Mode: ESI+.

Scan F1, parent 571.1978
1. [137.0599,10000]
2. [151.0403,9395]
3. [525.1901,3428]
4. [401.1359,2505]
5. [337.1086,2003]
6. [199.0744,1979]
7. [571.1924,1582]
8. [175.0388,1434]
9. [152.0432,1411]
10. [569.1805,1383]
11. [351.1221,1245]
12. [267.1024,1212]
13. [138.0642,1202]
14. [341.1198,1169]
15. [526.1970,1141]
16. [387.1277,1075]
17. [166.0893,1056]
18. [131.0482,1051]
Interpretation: Unknown. Elutes at 235 s.

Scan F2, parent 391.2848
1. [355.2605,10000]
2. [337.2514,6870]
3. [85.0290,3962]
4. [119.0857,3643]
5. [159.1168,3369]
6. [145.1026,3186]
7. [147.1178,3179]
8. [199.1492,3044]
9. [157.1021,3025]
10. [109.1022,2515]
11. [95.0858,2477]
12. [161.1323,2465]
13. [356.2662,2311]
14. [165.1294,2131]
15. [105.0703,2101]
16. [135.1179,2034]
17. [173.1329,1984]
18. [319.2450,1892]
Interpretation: Composition C24H39O4+; not identified further. Class: Steroids and steroid derivatives. May be an in-source fragment. Estimated probability 1.00. Elutes at 237 s.
Fragment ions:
m/z 199.1492 C15H19+
m/z 173.1329 C13H17+
m/z 161.1323 C12H17+
m/z 159.1168 C12H15+
m/z 157.1021 C12H13+
m/z 147.1178 C11H15+
m/z 135.1179 C10H15+
m/z 119.0857 C9H11+
m/z 109.1022 C8H13+
m/z 105.0703 C8H9+
m/z 95.0858 C7H11+
m/z 85.0290 C4H5O2+

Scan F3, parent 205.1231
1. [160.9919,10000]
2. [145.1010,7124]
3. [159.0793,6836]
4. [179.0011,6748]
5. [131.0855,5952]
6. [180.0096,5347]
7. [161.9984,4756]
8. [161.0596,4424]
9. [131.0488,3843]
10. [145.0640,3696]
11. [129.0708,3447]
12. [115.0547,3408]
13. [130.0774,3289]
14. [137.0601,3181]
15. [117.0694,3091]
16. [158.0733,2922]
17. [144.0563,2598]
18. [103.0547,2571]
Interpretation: Best ion formula, uncertain: C13H17O2+. Estimated probability 0.89. Elutes at 251 s.
Fragment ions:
m/z 161.0596 C10H9O2+ (loss of C3H8)
m/z 158.0733 C11H10O+•
m/z 145.1010 C11H13+ (loss of C2H4O2)
m/z 144.0563 C10H8O+•
m/z 137.0601 C8H9O2+ (loss of C5H8)
m/z 131.0855 C10H11+ (loss of C3H6O2)
m/z 131.0488 C9H7O+ (loss of C4H10O)
m/z 130.0774 C10H10+•
m/z 129.0708 C10H9+ (loss of C3H8O2)
m/z 117.0694 C9H9+ (loss of C4H8O2)
m/z 115.0547 C9H7+ (loss of C4H10O2)
m/z 103.0547 C8H7+

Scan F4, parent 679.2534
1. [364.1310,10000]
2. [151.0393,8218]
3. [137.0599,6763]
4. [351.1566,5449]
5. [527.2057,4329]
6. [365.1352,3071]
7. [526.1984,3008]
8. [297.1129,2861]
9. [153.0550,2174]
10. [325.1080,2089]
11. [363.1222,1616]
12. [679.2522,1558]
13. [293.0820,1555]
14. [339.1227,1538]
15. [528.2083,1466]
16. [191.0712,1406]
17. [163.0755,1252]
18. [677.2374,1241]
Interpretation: Small ions: 153.0550 C8H9O3+. Ranked ion formulas (unconfirmed): C26H44N2NaO17+ (100% of fragment height). Elutes at 252 s.

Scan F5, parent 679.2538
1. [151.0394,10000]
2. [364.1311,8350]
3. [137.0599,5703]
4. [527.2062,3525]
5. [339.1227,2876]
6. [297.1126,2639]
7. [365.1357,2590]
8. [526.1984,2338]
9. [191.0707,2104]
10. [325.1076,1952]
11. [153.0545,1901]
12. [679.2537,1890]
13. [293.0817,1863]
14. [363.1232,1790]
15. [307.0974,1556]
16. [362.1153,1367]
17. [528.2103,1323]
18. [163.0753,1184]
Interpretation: Ranked ion formulas (unconfirmed): C40H39O10+ (95% of fragment height); C26H44N2NaO17+ (100% of fragment height). Elutes at 254 s.

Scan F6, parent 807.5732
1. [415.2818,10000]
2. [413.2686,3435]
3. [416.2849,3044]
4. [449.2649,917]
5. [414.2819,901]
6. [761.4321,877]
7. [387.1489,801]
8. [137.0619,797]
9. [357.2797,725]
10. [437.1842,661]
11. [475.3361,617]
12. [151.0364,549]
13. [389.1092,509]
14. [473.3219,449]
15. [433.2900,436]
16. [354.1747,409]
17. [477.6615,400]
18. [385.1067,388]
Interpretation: Composition C48H80NaO8+; not identified further. A better scan would help confirm this. Estimated probability 0.95. Elutes at 262 s.
Fragment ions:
m/z 433.2900 C33H37+
m/z 415.2818 C24H40NaO4+
m/z 357.2797 C24H37O2+
m/z 151.0364 C6H8NaO3+

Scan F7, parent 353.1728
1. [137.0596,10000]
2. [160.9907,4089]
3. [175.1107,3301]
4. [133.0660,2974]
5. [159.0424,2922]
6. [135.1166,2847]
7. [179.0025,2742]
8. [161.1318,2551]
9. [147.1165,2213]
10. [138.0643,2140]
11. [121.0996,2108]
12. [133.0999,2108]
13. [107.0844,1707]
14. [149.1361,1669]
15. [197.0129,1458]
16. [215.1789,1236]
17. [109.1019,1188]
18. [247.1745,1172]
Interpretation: [M+Na]+ of C20H26O4; a weak lead is dihydroguaiaretic acid, COc1cc(CC(C)C(C)Cc2ccc(O)c(OC)c2)ccc1O or something close to it. A better scan would help confirm this. Estimated probability 0.51. Elutes at 263 s.
Structure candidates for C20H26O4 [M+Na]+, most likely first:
dihydroguaiaretic acid, COc1cc(CC(C)C(C)Cc2ccc(O)c(OC)c2)ccc1O: 31%
COc1cc(C(c2ccc(O)c(OC)c2)C(C)C(C)C)ccc1O: 3%
other: 66%
Fragment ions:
m/z 215.1789 C16H23+
m/z 175.1107 C10H16NaO+
m/z 159.0424 C8H8NaO2+
m/z 147.1165 C11H15+
m/z 137.0596 C8H9O2+
m/z 135.1166 C10H15+
m/z 133.0660 C9H9O+
m/z 109.1019 C8H13+

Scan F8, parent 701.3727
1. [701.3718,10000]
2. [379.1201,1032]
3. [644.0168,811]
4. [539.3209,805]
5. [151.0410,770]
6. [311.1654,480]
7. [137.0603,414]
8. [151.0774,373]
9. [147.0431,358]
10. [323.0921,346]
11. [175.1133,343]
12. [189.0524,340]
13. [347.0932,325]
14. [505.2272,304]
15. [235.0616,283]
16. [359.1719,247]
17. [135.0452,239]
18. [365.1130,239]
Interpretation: Mass differences fit C6H10O5 to 539.3209. Small ions: 137.0603 C8H9O2+. Elutes at 266 s.

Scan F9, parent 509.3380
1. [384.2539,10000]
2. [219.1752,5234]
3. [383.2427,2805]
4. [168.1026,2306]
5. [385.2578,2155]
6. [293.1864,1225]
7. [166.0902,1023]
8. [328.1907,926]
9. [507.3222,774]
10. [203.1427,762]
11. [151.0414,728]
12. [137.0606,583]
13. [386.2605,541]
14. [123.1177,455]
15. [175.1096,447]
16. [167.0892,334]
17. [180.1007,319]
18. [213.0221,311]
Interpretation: Small ions: 168.1026 C9H14NO2+, 137.0606 C8H9O2+. Elutes at 282 s.

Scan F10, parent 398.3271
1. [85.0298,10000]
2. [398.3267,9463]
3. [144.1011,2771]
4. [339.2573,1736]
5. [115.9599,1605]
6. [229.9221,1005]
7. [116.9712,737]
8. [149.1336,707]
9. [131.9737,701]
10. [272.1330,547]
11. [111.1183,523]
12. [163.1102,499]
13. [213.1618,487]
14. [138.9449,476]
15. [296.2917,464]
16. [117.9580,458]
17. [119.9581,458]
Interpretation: Composition C23H44NO4+; not identified further. A better scan would help confirm this. Elutes at 295 s.

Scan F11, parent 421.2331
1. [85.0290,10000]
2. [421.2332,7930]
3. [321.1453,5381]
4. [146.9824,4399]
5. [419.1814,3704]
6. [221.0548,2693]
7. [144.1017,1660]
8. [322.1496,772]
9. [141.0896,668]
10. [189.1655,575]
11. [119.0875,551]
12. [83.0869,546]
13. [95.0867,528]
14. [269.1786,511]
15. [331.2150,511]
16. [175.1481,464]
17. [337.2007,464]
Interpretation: [M+Na]+ of C18H39O7P; a weak lead is Tri(butoxyethyl)phosphate, CCCCOCCOP(=O)(OCCOCCCC)OCCOCCCC or something close to it. Estimated probability 0.64. Elutes at 309 s.
Structure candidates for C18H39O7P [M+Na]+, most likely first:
Tri(butoxyethyl)phosphate, CCCCOCCOP(=O)(OCCOCCCC)OCCOCCCC: 41%
tris[2-(2-methylpropoxy)ethyl] phosphate, CC(C)COCCOP(=O)(OCCOCC(C)C)OCCOCC(C)C: 16%
tris[2-[(2-methylpropan-2-yl)oxy]ethyl] phosphate, CC(C)(C)OCCOP(=O)(OCCOC(C)(C)C)OCCOC(C)(C)C: 6%
tris[1-(2-methylpropoxy)ethyl] phosphate, CC(C)COC(C)OP(=O)(OC(C)OCC(C)C)OC(C)OCC(C)C: 4%
other: 33%
Fragment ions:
m/z 421.2332 precursor
m/z 321.1453 C12H27NaO6P+
m/z 221.0548 C6H15NaO5P+
m/z 175.1481 C13H19+
m/z 146.9824 C2H5NaO4P+
m/z 141.0896 C6H14NaO2+
m/z 85.0290 C4H5O2+

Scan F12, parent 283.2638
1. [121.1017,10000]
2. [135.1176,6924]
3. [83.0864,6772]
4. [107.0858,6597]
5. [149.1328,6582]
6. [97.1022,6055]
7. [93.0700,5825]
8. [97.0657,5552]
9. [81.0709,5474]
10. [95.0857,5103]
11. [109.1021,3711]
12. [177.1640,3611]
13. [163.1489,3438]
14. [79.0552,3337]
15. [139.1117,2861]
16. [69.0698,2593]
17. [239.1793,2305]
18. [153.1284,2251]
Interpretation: Likely formula C18H34O2 ([M+H]+, ion C18H35O2+). Estimated probability 0.85. Elutes at 332 s.
Fragment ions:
m/z 153.1284 C10H17O+
m/z 149.1328 C11H17+
m/z 139.1117 C9H15O+
m/z 135.1176 C10H15+
m/z 121.1017 C9H13+
m/z 109.1021 C8H13+
m/z 107.0858 C8H11+
m/z 97.1022 C7H13+
m/z 97.0657 C6H9O+
m/z 95.0857 C7H11+
m/z 93.0700 C7H9+
m/z 83.0864 C6H11+
m/z 81.0709 C6H9+
m/z 79.0552 C6H7+
m/z 69.0698 C5H9+

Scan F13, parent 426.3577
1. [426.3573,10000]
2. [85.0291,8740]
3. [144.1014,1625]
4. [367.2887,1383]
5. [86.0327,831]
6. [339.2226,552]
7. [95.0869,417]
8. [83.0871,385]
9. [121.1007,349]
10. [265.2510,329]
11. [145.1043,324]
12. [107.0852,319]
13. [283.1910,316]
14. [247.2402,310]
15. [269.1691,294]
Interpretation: Composition C25H48NO4+; not identified further. Class: Fatty Acyls. A better scan would help confirm this. Estimated probability 0.98. Elutes at 339 s.
Fragment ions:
m/z 426.3573 precursor
m/z 144.1014 C7H14NO2+
m/z 85.0291 C4H5O2+

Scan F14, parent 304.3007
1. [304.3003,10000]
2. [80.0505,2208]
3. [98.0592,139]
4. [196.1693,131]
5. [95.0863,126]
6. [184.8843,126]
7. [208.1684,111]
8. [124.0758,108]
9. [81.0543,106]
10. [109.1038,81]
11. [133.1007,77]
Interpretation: Composition C21H38N+; not identified further. A better scan would help confirm this. Estimated probability 0.94. Elutes at 361 s.
Fragment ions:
m/z 304.3003 precursor
m/z 95.0863 C7H11+
m/z 80.0505 C5H6N+

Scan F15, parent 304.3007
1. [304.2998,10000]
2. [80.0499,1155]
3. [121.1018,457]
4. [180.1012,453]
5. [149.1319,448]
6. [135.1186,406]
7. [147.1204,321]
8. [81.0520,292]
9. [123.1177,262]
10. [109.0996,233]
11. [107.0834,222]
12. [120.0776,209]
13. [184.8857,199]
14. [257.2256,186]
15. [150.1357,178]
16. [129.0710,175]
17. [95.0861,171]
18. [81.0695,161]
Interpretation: Best ion formula, uncertain: C21H38N+. Elutes at 371 s.

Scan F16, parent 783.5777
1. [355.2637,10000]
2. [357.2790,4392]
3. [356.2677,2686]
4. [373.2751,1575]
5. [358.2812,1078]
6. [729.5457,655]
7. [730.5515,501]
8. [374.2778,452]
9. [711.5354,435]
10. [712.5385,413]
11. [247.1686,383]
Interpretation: [M+H]+ of C48H78O8; a weak lead is CC(CCC(=O)O)C1CCC2C3C(O)CC4CC(OC(=O)CCC(C)C5CCC6C7C(O)CC8CC(O)CCC8(C)C7CC(O)C56C)CCC4(C)C3CCC12C or something close to it. Estimated probability 0.51. Elutes at 406 s.
Structure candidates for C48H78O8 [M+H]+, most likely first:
CC(CCC(=O)O)C1CCC2C3C(O)CC4CC(OC(=O)CCC(C)C5CCC6C7C(O)CC8CC(O)CCC8(C)C7CC(O)C56C)CCC4(C)C3CCC12C: 37%
CC(CCC(=O)OC1CCC2(C)C(C1)CC(O)C1C2CC(O)C2(C)C(C(C)CCC(=O)O)CCC12)C1CCC2C3CCC4CC(O)CCC4(C)C3CC(O)C12C: 12%
CC(CCC(=O)OC1CCC2(C)C(C1)CC(O)C1C2CC(O)C2(C)C(C(C)CCC(=O)O)CCC12)C1CCC2C3C(O)CC4CC(O)CCC4(C)C3CCC12C: 7%
other: 44%
Fragment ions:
m/z 729.5457 C48H73O5+ (loss of 3 H2O)
m/z 711.5354 C48H71O4+ (loss of H8O4)
m/z 373.2751 C24H37O3+
m/z 357.2790 C24H37O2+
m/z 355.2637 C24H35O2+

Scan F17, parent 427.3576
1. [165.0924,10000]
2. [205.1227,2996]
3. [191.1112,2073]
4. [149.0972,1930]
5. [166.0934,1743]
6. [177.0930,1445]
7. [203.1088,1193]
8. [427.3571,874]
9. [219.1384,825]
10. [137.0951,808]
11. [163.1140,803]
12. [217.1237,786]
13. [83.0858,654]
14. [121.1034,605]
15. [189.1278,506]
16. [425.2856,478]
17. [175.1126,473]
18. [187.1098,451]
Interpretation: Composition C29H47O2+; not identified further. A better scan would help confirm this. Elutes at 407 s.

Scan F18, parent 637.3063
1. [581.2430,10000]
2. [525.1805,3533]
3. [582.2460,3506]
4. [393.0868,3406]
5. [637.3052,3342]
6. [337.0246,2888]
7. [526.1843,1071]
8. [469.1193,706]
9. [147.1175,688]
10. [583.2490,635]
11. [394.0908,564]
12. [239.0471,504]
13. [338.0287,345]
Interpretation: Best ion formula, uncertain: C33H51O8P2+. Estimated probability 0.58. Elutes at 409 s.
Structure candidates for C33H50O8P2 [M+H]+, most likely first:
CC(C)(C)c1ccc(OP2(=O)OCC3(CO2)COP(=O)(Oc2ccc(C(C)(C)C)cc2C(C)(C)C)OC3)c(C(C)(C)C)c1: 47%
other: 53%
Fragment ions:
m/z 637.3052 precursor
m/z 581.2430 C29H43O8P2+ (loss of C4H8)
m/z 525.1805 C25H35O8P2+
m/z 469.1193 C21H27O8P2+
m/z 393.0868 C15H23O8P2+
m/z 337.0246 C11H15O8P2+
m/z 239.0471 C11H12O4P+
m/z 147.1175 C11H15+

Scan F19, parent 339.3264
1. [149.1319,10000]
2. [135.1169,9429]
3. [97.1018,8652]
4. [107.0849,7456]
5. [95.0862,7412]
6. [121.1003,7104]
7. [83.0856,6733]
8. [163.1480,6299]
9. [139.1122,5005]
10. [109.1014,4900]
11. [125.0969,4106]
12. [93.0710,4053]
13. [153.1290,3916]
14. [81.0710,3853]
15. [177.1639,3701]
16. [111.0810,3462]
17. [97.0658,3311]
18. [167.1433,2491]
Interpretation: Likely formula C22H42O2 ([M+H]+, ion C22H43O2+). Estimated probability 0.74. Elutes at 417 s.
Fragment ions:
m/z 177.1639 C13H21+
m/z 167.1433 C11H19O+
m/z 163.1480 C12H19+
m/z 149.1319 C11H17+
m/z 139.1122 C9H15O+
m/z 135.1169 C10H15+
m/z 125.0969 C8H13O+
m/z 111.0810 C7H11O+
m/z 109.1014 C8H13+
m/z 107.0849 C8H11+
m/z 97.1018 C7H13+
m/z 97.0658 C6H9O+
m/z 95.0862 C7H11+
m/z 93.0710 C7H9+
m/z 83.0856 C6H11+
m/z 81.0710 C6H9+

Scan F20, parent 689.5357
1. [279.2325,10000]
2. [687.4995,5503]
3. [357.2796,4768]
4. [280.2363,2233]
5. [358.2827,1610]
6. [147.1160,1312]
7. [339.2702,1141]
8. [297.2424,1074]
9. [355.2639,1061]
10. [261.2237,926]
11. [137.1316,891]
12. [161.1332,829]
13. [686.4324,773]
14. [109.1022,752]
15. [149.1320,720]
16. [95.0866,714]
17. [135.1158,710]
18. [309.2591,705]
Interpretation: Small ions: 161.1332 C12H17+. Elutes at 446 s.

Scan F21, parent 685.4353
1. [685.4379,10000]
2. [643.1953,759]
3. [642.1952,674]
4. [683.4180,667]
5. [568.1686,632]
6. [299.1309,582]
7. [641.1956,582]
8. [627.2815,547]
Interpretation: Composition C42H63NaO4P+; not identified further. Another ion of the same compound would help confirm this. Elutes at 453 s.

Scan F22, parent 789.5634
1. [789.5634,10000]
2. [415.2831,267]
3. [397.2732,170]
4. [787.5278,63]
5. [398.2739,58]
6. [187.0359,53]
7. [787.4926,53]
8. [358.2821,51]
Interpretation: [M+Na]+ of C48H78O7; a weak lead is CC(CCC(=O)OC1CCC2(C)C(CCC3C2CC(O)C2(C)C(C(C)CCC(=O)O)CCC32)C1)C1CCC2C3CCC4CC(O)CCC4(C)C3CC(O)C12C or something close to it. Class: Steroids and steroid derivatives. A better scan would help confirm this. Estimated probability 0.51. Elutes at 459 s.
Structure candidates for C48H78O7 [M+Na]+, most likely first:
CC(CCC(=O)O)C1CCC2C3C(O)CC4CC(OC(=O)CCC(C)C5CCC6C7CCC8CC(O)CCC8(C)C7CC(O)C56C)CCC4(C)C3CCC12C: 15%
CC(CCC(=O)OC1CCC2(C)C(CCC3C2CC(O)C2(C)C(C(C)CCC(=O)O)CCC32)C1)C1CCC2C3CCC4CC(O)CCC4(C)C3CC(O)C12C: 6%
CC(CCC(=O)OC1CCC2(C)C(C1)CC(O)C1C2CCC2(C)C(C(C)CCC(=O)O)CCC12)C1CCC2C3C(O)CC4CC(O)CCC4(C)C3CCC12C: 5%
CC(CCC(=O)OC1CC2CC(O)CCC2(C)C2CCC3(C)C(C(C)CCC(=O)O)CCC3C12)C1CCC2C3C(O)CC4CC(O)CCC4(C)C3CCC12C: 5%
CC(CCC(=O)OC1CC2C(CCC3CC(O)CCC32C)C2CCC(C(C)CCC(=O)O)C12C)C1CCC2C3CCC4CC(O)CCC4(C)C3CC(O)C12C: 3%
other: 66%
Fragment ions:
m/z 789.5634 precursor
m/z 415.2831 C24H40NaO4+
m/z 187.0359 C9H8NaO3+

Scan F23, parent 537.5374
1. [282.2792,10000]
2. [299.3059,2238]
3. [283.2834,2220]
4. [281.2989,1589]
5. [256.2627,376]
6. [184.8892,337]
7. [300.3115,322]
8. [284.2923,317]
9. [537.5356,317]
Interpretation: Best ion formula, uncertain: C34H69N2O2+. A better scan would help confirm this. Estimated probability 0.57. Elutes at 474 s.
Structure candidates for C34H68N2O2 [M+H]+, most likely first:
N-[2-(hexadecanoylamino)ethyl]hexadecanamide, CCCCCCCCCCCCCCCC(=O)NCCNC(=O)CCCCCCCCCCCCCCC: 38%
other: 62%
Fragment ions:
m/z 537.5356 precursor
m/z 299.3059 C18H39N2O+
m/z 282.2792 C18H36NO+

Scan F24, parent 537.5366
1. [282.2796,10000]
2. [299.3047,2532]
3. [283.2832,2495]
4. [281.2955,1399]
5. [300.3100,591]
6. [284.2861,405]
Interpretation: [M+H]+ of C34H68N2O2; a weak lead is N-[2-(hexadecanoylamino)ethyl]hexadecanamide, CCCCCCCCCCCCCCCC(=O)NCCNC(=O)CCCCCCCCCCCCCCC or something close to it. Class: Fatty Acyls. A better scan would help confirm this. Estimated probability 0.63. Elutes at 474 s.
Structure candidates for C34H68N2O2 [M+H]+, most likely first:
N-[2-(hexadecanoylamino)ethyl]hexadecanamide, CCCCCCCCCCCCCCCC(=O)NCCNC(=O)CCCCCCCCCCCCCCC: 63%
other: 37%
Fragment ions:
m/z 282.2796 C18H36NO+
m/z 281.2955 C18H37N2+

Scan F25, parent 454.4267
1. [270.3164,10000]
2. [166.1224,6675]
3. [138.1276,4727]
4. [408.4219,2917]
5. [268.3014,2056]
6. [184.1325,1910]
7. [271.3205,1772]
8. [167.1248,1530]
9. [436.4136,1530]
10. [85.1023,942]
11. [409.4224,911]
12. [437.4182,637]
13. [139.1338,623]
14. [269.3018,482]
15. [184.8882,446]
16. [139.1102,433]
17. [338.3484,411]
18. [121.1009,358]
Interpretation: [M+H]+ of C28H55NO3; a weak lead is 10-(octadecylamino)-10-oxodecanoic acid, CCCCCCCCCCCCCCCCCCNC(=O)CCCCCCCCC(=O)O or something close to it. Class: Fatty Acyls. Estimated probability 0.69. Elutes at 475 s.
Structure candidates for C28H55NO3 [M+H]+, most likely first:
10-(octadecylamino)-10-oxodecanoic acid, CCCCCCCCCCCCCCCCCCNC(=O)CCCCCCCCC(=O)O: 69%
other: 31%
Fragment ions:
m/z 408.4219 C27H54NO+ (loss of CH2O2)
m/z 270.3164 C18H40N+
m/z 268.3014 C18H38N+
m/z 166.1224 C10H16NO+
m/z 138.1276 C9H16N+
m/z 85.1023 C6H13+
